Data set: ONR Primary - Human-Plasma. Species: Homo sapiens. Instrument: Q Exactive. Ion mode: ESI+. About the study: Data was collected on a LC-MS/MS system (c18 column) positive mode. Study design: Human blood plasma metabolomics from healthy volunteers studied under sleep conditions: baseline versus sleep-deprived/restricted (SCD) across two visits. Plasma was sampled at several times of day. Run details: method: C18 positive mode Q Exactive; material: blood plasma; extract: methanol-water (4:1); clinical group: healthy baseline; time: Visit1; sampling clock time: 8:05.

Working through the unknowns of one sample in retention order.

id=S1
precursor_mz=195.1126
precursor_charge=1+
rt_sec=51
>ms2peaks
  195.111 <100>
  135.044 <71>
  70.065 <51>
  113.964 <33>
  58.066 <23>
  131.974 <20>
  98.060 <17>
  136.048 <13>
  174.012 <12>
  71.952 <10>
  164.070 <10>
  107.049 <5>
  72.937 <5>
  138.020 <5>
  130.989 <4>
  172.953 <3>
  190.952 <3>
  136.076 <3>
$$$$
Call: Tentatively O=C1C2CCCN2C(=O)C2CCCN12 or a related isomer (C10H14N2O2, [M+H]+). Likely class: Carboxylic acids and derivatives. Estimated probability 0.62.
Fragment ions: 58.066 C3H8N+; 70.065 C4H8N+; 98.060 C5H8NO+ (loss of C5H7NO); 107.049 C7H7O+ (loss of C3H8N2O); 135.044 C8H7O2+ (loss of C2H8N2); 164.070 C9H10NO2+ (loss of CH5N); 195.111 precursor
Chance of each structure for C10H14N2O2 [M+H]+: O=C1C2CCCN2C(=O)C2CCCN12, p=0.62; C=CCC1NC(=O)C2CCCN2C1=O, p=0.09; something else, p=0.29

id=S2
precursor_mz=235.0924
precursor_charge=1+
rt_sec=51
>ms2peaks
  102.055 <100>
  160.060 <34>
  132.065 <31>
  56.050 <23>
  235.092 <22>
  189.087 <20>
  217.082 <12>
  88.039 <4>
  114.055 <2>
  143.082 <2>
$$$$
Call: [M+H]+ of C8H14N2O6, probably Ethylenediaminetriacetic acid, O=C(O)CNCCN(CC(=O)O)CC(=O)O. Likely class: Carboxylic acids and derivatives. Estimated probability 0.71.
Fragment ions: 56.050 C3H6N+; 88.039 C3H6NO2+; 102.055 C4H8NO2+ from *CCNCC(=O)O; 132.065 C5H10NO3+; 160.060 C6H10NO4+ from *CCN(CC(=O)O)CC(=O)O; 189.087 C7H13N2O4+ (loss of CH2O2); 217.082 C8H13N2O5+ (loss of H2O); 235.092 precursor
Chance of each structure for C8H14N2O6 [M+H]+: Ethylenediaminetriacetic acid, O=C(O)CNCCN(CC(=O)O)CC(=O)O, p=0.71; something else, p=0.29

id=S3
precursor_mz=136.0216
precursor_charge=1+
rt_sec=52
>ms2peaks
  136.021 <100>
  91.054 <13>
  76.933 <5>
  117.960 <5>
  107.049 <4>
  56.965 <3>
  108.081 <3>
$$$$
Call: Reads as inorganic or metal-containing ion. A better scan would help confirm this. Estimated probability 0.78.

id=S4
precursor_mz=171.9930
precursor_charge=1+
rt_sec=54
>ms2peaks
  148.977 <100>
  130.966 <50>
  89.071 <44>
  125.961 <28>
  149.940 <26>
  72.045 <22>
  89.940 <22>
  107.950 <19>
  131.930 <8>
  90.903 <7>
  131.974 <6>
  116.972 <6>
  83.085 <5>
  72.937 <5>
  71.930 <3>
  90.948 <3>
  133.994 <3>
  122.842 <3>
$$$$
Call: Reads as inorganic or metal-containing ion. Estimated probability 0.80.

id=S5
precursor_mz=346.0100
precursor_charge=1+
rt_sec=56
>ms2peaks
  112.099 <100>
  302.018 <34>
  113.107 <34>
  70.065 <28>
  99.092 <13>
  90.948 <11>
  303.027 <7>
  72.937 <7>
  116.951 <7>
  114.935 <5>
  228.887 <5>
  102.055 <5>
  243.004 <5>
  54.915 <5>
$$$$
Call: Fragments with one fitting formula: 113.107 C6H13N2+, 102.055 C4H8NO2+, 99.092 C5H11N2+, 70.065 C4H8N+. Commonly read as 70.065 (proline immonium), though other structures fit.

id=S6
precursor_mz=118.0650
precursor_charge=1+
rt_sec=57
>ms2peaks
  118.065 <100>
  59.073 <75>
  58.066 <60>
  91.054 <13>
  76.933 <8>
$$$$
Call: Ion formula C8H8N+; adduct and structure open.

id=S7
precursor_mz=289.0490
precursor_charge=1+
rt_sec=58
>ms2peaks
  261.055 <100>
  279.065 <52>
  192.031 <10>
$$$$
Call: Ion formula probably C18H9O4+. Estimated probability 0.73.
Fragment ions: 261.055 C17H9O3+ (loss of CO)

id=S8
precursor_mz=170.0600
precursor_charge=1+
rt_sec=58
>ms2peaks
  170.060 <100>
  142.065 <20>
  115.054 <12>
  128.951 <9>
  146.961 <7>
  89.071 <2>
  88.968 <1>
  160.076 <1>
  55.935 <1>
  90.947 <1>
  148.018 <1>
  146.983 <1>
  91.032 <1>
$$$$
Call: [M+H-H2O]+ of C11H9NO2; best candidate, uncertain: Indoleacrylic acid, O=C(O)C=Cc1c[nH]c2ccccc12. Estimated probability 0.62.
Fragment ions: 115.054 C9H7+ (loss of C2HNO); 142.065 C10H8N+ (loss of CO); 170.060 precursor
Chance of each structure for C11H9NO2 [M+H-H2O]+: Indoleacrylic acid, O=C(O)C=Cc1c[nH]c2ccccc12, p=0.62; 3-amino-2-naphthoic acid, Nc1cc2ccccc2cc1C(=O)O, p=0.11; something else, p=0.27

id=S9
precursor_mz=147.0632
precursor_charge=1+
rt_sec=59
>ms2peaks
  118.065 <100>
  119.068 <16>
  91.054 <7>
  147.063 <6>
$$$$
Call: No confident match or formula.

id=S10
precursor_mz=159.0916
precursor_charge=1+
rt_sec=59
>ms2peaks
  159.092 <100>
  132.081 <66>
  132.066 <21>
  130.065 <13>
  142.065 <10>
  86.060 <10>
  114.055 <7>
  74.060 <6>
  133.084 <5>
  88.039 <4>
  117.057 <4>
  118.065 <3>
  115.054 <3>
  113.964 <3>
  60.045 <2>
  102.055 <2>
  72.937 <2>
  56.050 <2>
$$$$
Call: C10H11N2+; most likely C10H10N2 as [M+H]+. No structure assigned. Estimated probability 0.73.
Fragment ions: 115.054 C9H7+ (loss of CH4N2); 118.065 C8H8N+ (loss of C2H3N); 130.065 C9H8N+ (loss of CH3N); 132.081 C9H10N+ (loss of HCN); 142.065 C10H8N+ (loss of NH3); 159.092 precursor
Chance of each structure for C10H10N2 [M+H]+: 1,2,3,4-tetrahydropyrrolo[2,3-b]indole, c1ccc2c3c([nH]c2c1)NCC3, p=0.07; 3-(aziridin-2-yl)-1H-indole, c1ccc2c(C3CN3)c[nH]c2c1, p=0.05; 2-(1H-indol-3-yl)ethanimine, N=CCc1c[nH]c2ccccc12, p=0.04; something else, p=0.84

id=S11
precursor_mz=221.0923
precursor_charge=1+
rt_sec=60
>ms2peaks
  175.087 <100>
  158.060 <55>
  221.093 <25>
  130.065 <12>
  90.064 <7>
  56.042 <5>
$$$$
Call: [M+H]+ of C11H12N2O3; best candidate, uncertain: Oxindolylalanine, NC(CC1C(=O)Nc2ccccc21)C(=O)O. Estimated probability 0.63.
Fragment ions: 130.065 C9H8N+ (loss of C2H5NO3); 158.060 C10H8NO+ (loss of CH5NO2); 175.087 C10H11N2O+ (loss of CH2O2); 221.093 precursor
Chance of each structure for C11H12N2O3 [M+H]+: Oxindolylalanine, NC(CC1C(=O)Nc2ccccc21)C(=O)O, p=0.63; O=C(O)C1CC2c3ccccc3NOC2N1, p=0.04; 2-(3-amino-2-oxo-3,4-dihydro-1H-quinolin-4-yl)acetic acid, NC1C(=O)Nc2ccccc2C1CC(=O)O, p=0.04; O=C(O)C1CC2(O)c3ccccc3NC2N1, p=0.03; something else, p=0.26

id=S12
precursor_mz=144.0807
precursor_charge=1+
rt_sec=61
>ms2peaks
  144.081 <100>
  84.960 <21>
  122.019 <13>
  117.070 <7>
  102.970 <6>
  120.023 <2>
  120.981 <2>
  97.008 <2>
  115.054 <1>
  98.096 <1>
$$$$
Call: Ion formula probably C10H10N+. Possibly formed in the source.

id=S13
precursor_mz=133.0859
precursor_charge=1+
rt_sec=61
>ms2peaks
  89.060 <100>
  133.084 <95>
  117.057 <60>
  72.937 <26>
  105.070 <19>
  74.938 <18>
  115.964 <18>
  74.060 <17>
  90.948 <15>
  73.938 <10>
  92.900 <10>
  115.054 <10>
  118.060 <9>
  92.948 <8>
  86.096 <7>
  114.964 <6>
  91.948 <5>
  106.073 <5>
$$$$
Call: C6H13O3+; most likely C6H12O3 as [M+H]+. No structure assigned.

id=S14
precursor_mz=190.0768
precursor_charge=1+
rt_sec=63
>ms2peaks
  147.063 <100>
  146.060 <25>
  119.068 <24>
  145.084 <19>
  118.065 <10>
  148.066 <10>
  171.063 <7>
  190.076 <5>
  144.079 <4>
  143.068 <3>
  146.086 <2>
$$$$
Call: Reads as siloxane background ion. Estimated probability 0.95.

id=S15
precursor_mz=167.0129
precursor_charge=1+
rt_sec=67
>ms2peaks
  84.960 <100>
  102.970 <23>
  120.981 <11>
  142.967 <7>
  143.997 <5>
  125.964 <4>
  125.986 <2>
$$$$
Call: Reads as inorganic or metal-containing ion. Estimated probability 0.80.

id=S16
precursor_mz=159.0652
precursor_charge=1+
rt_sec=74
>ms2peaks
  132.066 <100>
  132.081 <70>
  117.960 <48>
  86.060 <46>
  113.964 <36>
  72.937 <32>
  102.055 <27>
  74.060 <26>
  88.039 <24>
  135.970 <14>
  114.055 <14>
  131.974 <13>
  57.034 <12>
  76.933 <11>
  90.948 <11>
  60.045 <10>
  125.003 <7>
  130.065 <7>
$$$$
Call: Ion formula probably C7H11O4+. This spectrum alone may not be enough to confirm it. Much of the strong signal is not assigned to this ion.

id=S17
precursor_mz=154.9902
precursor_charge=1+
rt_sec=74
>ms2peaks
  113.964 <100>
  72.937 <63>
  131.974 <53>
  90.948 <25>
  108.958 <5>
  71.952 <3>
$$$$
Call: Reads as inorganic or metal-containing ion. Estimated probability 0.80.

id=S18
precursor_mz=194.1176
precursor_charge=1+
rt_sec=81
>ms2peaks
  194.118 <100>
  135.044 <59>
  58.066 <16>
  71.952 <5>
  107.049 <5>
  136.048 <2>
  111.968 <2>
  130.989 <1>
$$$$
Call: Tentatively (4-carboxyphenyl)methyl-trimethylazanium, C[N+](C)(C)Cc1ccc(C(=O)O)cc1 or a related isomer (C11H16NO2, [M]+). Estimated probability 0.52.
Fragment ions: 58.066 C3H8N+; 107.049 C7H7O+ (loss of C4H9NO); 135.044 C8H7O2+ (loss of C3H9N); 194.118 precursor
Chance of each structure for C11H16NO2 [M]+: (4-carboxyphenyl)methyl-trimethylazanium, C[N+](C)(C)Cc1ccc(C(=O)O)cc1, p=0.39; (3-carboxyphenyl)methyl-trimethylazanium, C[N+](C)(C)Cc1cccc(C(=O)O)c1, p=0.06; something else, p=0.55

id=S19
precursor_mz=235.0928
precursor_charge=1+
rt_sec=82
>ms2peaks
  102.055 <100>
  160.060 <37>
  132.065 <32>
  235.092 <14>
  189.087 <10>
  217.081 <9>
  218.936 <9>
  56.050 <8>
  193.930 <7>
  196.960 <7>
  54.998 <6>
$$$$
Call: [M+H]+ of C8H14N2O6; best candidate, uncertain: Ethylenediaminetriacetic acid, O=C(O)CNCCN(CC(=O)O)CC(=O)O. Likely class: Carboxylic acids and derivatives. Estimated probability 0.70.
Fragment ions: 56.050 C3H6N+; 102.055 C4H8NO2+; 132.065 C5H10NO3+; 160.060 C6H10NO4+ (loss of C2H5NO2); 189.087 C7H13N2O4+ (loss of CH2O2); 217.081 C8H13N2O5+ (loss of H2O); 235.092 precursor
Chance of each structure for C8H14N2O6 [M+H]+: Ethylenediaminetriacetic acid, O=C(O)CNCCN(CC(=O)O)CC(=O)O, p=0.70; something else, p=0.30

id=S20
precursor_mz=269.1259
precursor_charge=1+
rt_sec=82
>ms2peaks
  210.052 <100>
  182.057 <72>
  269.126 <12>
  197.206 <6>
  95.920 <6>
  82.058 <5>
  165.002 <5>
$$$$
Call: C14H18N2NaO2+; most likely C14H18N2O2 as [M+Na]+. No structure assigned. Estimated probability 0.72.
Fragment ions: 182.057 C10H9NNaO+ (loss of C4H9NO); 210.052 C11H9NNaO2+ (loss of C3H9N); 269.126 precursor

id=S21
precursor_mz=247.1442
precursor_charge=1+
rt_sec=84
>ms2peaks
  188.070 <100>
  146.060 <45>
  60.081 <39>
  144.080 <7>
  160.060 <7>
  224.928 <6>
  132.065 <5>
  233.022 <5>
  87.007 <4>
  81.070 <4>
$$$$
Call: [M]+ of C14H19N2O2, probably Hypaphorine, C[N+](C)(C)C(Cc1c[nH]c2ccccc12)C(=O)O. Likely class: Carboxylic acids and derivatives. Estimated probability 0.89.
Fragment ions: 60.081 C3H10N+ protonated trimethylamine; 144.080 C10H10N+; 146.060 C9H8NO+; 188.070 C11H10NO2+ from *C(Cc1c[nH]c2ccccc12)C(=O)O
Chance of each structure for C14H19N2O2 [M]+: Hypaphorine, C[N+](C)(C)C(Cc1c[nH]c2ccccc12)C(=O)O, p=0.89; something else, p=0.11

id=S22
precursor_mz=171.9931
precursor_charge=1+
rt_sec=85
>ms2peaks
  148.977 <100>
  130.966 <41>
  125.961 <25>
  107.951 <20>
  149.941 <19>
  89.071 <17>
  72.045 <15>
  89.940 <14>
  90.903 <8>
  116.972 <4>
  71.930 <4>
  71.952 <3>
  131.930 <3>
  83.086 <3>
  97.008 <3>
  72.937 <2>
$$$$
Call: Reads as inorganic or metal-containing ion. Estimated probability 0.80.

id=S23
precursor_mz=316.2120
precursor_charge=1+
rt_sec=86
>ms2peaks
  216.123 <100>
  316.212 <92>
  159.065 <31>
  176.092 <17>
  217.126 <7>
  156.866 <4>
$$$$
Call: C16H30NO5+; most likely C16H29NO5 as [M+H]+. No structure assigned. Estimated probability 0.85.
Fragment ions: 159.065 C7H11O4+; 176.092 C7H14NO4+; 216.123 C10H18NO4+; 316.212 precursor
Chance of each structure for C16H29NO5 [M+H]+: COC(=O)CCC(=O)OCCN1C(C)(C)CC(O)CC1(C)C, p=0.28; COC(=O)CCC(=O)OCCN1C(C)(C)CCC(O)C1(C)C, p=0.04; C=C(CC(=O)OC)OOCCN1C(C)(C)CC(O)CC1(C)C, p=0.04; something else, p=0.64

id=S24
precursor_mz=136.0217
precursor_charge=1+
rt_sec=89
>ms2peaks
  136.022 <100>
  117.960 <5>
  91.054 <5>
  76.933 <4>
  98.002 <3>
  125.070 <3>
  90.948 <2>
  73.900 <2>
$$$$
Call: Ion formula probably C7H6NS+. A better scan would help confirm this.

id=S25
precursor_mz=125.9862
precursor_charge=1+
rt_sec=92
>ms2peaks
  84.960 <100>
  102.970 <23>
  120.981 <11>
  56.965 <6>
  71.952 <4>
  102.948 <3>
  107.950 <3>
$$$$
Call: Likely calcium adduct ion: CaC3H4NO2+. Estimated probability 0.65.
